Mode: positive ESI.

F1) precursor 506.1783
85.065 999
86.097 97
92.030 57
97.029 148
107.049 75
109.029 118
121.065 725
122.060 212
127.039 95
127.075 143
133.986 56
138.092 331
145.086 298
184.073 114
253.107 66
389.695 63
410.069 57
Small ions: 138.092 C8H12NO+, 127.039 C6H7O3+, 122.060 C7H8NO+, 121.065 C8H9O+, 109.029 C6H5O2+, 97.029 C5H5O2+, 86.097 C5H12N+, 85.065 C5H9O+. Observed at 7.6 min.

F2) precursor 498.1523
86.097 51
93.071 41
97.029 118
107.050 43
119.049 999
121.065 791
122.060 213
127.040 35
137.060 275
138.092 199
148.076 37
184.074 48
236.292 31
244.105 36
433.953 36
Formula candidates: C27H25NNaO7+ (score 0.54, explains 82%). If right, neutral C27H25NO7, [M+Na]+. If C27H25NNaO7+: assigned ions: 184.074 C10H11NNaO+, 138.092 C8H12NO+, 137.060 C8H9O2+, 122.060 C7H8NO+, 121.065 C8H9O+, 119.049 C8H7O+, 107.050 C7H7O+, 97.029 C5H5O2+, 93.071 C7H9+, 86.097 C5H12N+. Observed at 7.7 min.

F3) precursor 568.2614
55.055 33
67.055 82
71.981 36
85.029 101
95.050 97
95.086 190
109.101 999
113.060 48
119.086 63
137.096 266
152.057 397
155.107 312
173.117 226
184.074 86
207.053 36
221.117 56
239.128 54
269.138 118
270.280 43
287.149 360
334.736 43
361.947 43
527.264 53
Small ions: 119.086 C9H11+, 109.101 C8H13+, 95.086 C7H11+, 95.050 C6H7O+, 85.029 C4H5O2+, 67.055 C5H7+. Observed at 7.6 min.

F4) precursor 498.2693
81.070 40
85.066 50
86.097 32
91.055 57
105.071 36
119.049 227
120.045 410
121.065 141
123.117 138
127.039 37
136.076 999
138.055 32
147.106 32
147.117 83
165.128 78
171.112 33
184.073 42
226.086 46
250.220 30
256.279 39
Ion formula probably C25H40NO9+. Observed at 7.7 min.
Fragment ions: 81.070: C6H9+; 85.066: C5H9O+; 91.055: C7H7+; 119.049: C8H7O+; 120.045: C7H6NO+; 121.065: C8H9O+; 123.117: C9H15+; 136.076: C8H10NO+; 147.117: C11H15+; 165.128: C11H17O+

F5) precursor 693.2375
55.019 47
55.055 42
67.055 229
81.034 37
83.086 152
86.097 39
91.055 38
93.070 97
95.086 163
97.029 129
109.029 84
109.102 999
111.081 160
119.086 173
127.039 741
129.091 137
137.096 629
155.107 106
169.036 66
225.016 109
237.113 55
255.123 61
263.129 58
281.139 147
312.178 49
Formula candidates: C33H41O16+ (score 0.66, explains 92%). If right, neutral C33H40O16, [M+H]+. If C33H41O16+: fragments: 281.139 C15H21O5+, 263.129 C15H19O4+, 255.123 C13H19O5+, 237.113 C13H17O4+, 169.036 C4H9O7+, 155.107 C9H15O2+, 137.096 C9H13O+, 129.091 C7H13O2+, 127.039 C6H7O3+, 119.086 C9H11+, 111.081 C7H11O+, 109.102 C8H13+, 109.029 C6H5O2+, 97.029 C5H5O2+, 95.086 C7H11+, 93.070 C7H9+, 83.086 C6H11+, 67.055 C5H7+, 55.055 C4H7+, 55.019 C3H3O+. Observed at 7.7 min.

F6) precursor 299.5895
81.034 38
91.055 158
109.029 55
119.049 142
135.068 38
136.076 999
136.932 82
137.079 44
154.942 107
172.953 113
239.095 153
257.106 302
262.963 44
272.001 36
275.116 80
Small ions: 91.055 C7H7+. Commonly read as 91.055 (benzyl or tropylium), though other structures fit. Observed at 7.6 min.

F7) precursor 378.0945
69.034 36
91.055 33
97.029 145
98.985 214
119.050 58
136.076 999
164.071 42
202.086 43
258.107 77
Ion formula probably C14H21NO9P+. Observed at 7.6 min.
Fragment ions: 97.029: C5H5O2+; 98.985: H4O4P+; 119.050: C8H7O+; 136.076: C8H10NO+; 164.071: C9H10NO2+

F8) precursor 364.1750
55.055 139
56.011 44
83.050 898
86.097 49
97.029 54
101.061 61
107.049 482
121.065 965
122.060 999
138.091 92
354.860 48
Ion formula probably C19H26NO6+. Observed at 7.7 min.
Fragment ions: 55.055: C4H7+; 83.050: C5H7O+; 86.097: C5H12N+; 97.029: C5H5O2+; 101.061: C5H9O2+; 107.049: C7H7O+; 121.065: C8H9O+; 122.060: C7H8NO+; 138.091: C8H12NO+

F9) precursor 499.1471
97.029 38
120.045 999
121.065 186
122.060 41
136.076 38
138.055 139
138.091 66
[M+H]+ of C21H27N2O10P; a weak lead is NCCc1ccc(OC2OC(CO)C(O)C(OP(=O)(O)O)C2OC(=O)c2ccccc2N)cc1 or something close to it. Observed at 7.7 min.
Fragment ions: 120.045: C7H6NO+; 121.065: C8H9O+; 122.060: C7H8NO+; 138.055: C7H8NO2+; 138.091: C8H12NO+
Candidates for C21H27N2O10P [M+H]+, with the chance of each: NCCc1ccc(OC2OC(CO)C(O)C(OP(=O)(O)O)C2OC(=O)c2ccccc2N)cc1 0.41; NCCc1ccc(OC2OC(COC(=O)c3ccccc3N)C(O)C(OP(=O)(O)O)C2O)cc1 0.15; other 0.44

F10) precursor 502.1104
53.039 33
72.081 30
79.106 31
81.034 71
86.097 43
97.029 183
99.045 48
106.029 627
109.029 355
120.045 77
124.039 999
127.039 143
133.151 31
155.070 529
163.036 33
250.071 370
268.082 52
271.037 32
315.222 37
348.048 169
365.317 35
Small ions: 127.039 C6H7O3+, 124.039 C6H6NO2+, 109.029 C6H5O2+, 97.029 C5H5O2+, 81.034 C5H5O+. Formula candidates: C25H21NNaO9+ (score 0.23, explains 88%). Observed at 7.7 min.

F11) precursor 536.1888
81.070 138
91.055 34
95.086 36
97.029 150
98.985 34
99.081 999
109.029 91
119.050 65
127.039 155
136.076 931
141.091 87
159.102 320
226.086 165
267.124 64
Small ions: 127.039 C6H7O3+, 109.029 C6H5O2+, 99.081 C6H11O+, 97.029 C5H5O2+, 81.070 C6H9+. Formula candidates: C27H31NNaO9+ (score 0.19, explains 96%). Observed at 7.6 min.

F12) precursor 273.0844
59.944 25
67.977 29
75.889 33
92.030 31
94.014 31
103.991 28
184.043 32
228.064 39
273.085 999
Ion formula probably C12H14N2NaO4+. Observed at 7.7 min.

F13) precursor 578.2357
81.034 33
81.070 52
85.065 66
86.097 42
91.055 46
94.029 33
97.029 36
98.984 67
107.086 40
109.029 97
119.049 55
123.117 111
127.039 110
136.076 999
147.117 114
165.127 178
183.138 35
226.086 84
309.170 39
Small ions: 147.117 C11H15+, 127.039 C6H7O3+, 123.117 C9H15+, 109.029 C6H5O2+, 85.065 C5H9O+, 81.070 C6H9+. Formula candidates: C30H37NNaO9+ (score 0.17, explains 95%). Observed at 7.7 min.

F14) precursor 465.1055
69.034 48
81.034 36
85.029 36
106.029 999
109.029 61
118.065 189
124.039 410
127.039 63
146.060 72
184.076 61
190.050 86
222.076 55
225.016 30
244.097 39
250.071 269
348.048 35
Small ions: 124.039 C6H6NO2+, 118.065 C8H8N+, 109.029 C6H5O2+. Observed at 7.6 min.

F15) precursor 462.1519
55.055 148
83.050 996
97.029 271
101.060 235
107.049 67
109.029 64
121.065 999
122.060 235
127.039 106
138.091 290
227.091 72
Formula candidates: C24H25NNaO7+ (score 0.53, explains 92%); C22H28N3O4S2+ (score 0.43, explains 100%). If right, neutral C24H25NO7, [M+Na]+. If C24H25NNaO7+: assigned ions: 227.091 C11H15O5+, 138.091 C8H12NO+, 127.039 C6H7O3+, 122.060 C7H8NO+, 121.065 C8H9O+, 109.029 C6H5O2+, 107.049 C7H7O+, 101.060 C5H9O2+, 97.029 C5H5O2+, 83.050 C5H7O+, 55.055 C4H7+. Observed at 7.7 min.

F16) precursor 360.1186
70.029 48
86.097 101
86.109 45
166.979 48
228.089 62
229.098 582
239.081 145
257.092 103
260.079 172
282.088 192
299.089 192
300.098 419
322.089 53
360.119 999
Ion formula probably C17H18N3O6+. Observed at 7.7 min.
Fragment ions: 70.029: C3H4NO+; 86.097: C5H12N+; 229.098: C13H13N2O2+ loss of C4H5NO4; 257.092: C14H13N2O3+ loss of C3H5NO3; 260.079: C13H12N2O4+•; 282.088: C15H12N3O3+ loss of C2H6O3; 300.098: C15H14N3O4+ loss of C2H4O2; 360.119: C17H18N3O6+ (precursor)

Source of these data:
Species: Caenorhabditis elegans
Acquired on: Q Exactive HF
Preparation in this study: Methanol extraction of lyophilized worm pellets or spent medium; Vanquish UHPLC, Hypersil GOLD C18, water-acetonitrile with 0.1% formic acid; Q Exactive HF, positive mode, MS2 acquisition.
Sample metadata: material: worm body (endo-metabolome); method: MS2 acquisition: inc1; genotype: wild type (N2)
Dataset: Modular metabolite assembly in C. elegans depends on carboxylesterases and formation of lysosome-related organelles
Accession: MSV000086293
